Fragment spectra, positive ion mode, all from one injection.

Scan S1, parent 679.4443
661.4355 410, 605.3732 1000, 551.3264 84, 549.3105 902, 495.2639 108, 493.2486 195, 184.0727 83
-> Losses from the precursor: H2O to 661.4355. Formula candidates: C44H59N2O4+ 0.22. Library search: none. Retention time: 2989 s.

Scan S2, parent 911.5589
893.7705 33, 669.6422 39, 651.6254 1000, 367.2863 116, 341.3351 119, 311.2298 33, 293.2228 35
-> Ion formula C49H84O13P+; adduct and structure open. This scan alone may not settle the call. Much of the strong signal is not assigned to this ion. Retention time: 2987 s.

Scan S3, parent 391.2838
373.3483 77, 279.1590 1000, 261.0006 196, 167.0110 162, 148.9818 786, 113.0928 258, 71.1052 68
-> Ion formula probably C24H39O4+. This scan alone may not settle the call. Much of the strong signal is not assigned to this ion. Retention time: 3071 s.

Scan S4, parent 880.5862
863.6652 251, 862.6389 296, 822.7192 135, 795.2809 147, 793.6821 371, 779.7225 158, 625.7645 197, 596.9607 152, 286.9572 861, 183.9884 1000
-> Ion formula probably C45H87NO13P+. This ion alone may not settle the call. Retention time: 2976 s.

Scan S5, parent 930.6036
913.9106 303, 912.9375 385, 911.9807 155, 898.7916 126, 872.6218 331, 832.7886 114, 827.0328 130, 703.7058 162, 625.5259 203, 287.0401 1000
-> Ion formula probably C49H89NO13P+. Retention time: 3049 s.

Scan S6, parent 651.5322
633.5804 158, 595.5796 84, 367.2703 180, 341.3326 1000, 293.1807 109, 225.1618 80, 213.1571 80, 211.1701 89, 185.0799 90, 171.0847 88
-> Ion formula C43H71O4+; adduct and structure open. This scan alone may not settle the call. Much of the strong signal is not assigned to this ion. Retention time: 2975 s.

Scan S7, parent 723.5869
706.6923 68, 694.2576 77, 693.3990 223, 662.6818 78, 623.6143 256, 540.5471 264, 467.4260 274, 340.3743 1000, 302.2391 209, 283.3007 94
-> Ion formula probably C42H79N2O7+. This scan alone may not settle the call. Much of the strong signal is not assigned to this ion. Retention time: 3068 s.

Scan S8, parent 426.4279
409.4281 711, 398.4666 35, 397.3020 49, 396.4573 321, 390.3717 42, 385.1773 44, 384.4220 1000 = C25H54NO+, 368.4325 39, 366.4194 77, 146.1030 38
-> Ion formula C27H56NO2+; adduct and structure open. This scan alone may not settle the call. (p = 0.95). Retention time: 3005 s.

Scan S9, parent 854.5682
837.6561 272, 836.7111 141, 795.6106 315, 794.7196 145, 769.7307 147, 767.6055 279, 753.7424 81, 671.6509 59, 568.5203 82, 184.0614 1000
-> Tentatively the lipid PC 42:10 (C50H80NO8P, [M+H]+). Retention time: 2991 s.

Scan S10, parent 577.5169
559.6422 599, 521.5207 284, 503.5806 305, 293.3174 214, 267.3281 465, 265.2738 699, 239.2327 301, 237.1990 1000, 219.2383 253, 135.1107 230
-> Ion formula C37H69O4+; adduct and structure open. This scan alone may not settle the call. Retention time: 2978 s.

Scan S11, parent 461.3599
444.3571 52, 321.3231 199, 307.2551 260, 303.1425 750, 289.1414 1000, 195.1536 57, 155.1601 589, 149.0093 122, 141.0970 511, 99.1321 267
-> Ion formula probably C29H49O4+. This scan alone may not settle the call. Much of the strong signal is not assigned to this ion. Retention time: 3014 s.

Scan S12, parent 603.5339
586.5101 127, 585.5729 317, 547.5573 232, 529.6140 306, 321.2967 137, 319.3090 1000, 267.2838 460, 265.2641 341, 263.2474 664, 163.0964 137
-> Ion formula C39H71O4+; adduct and structure open. This scan alone may not settle the call. Retention time: 3030 s.

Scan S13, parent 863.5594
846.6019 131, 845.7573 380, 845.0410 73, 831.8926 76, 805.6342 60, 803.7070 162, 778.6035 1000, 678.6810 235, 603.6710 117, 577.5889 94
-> Ion formula probably C45H84O13P+. This ion alone may not settle the call. Much of the strong signal is not assigned to this ion. Retention time: 2985 s.

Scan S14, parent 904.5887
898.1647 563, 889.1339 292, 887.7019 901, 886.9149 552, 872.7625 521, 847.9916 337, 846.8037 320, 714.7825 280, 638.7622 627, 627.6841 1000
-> Ion formula probably C47H87NO13P+. Much of the strong signal is not assigned to this ion. Retention time: 3016 s.

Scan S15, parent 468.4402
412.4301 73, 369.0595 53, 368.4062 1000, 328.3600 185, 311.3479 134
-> Ion formula probably C29H58NO3+. This scan alone may not settle the call. Retention time: 3063 s.

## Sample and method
Organism: Homo sapiens
MS platform: LTQ Orbitrap Velos
Sample: method: lipidomics LC-MS/MS, HSST3 column, positive mode; time: 48 h; material: primary lung fibroblasts; treatment: icMERS-CoV infection
Study: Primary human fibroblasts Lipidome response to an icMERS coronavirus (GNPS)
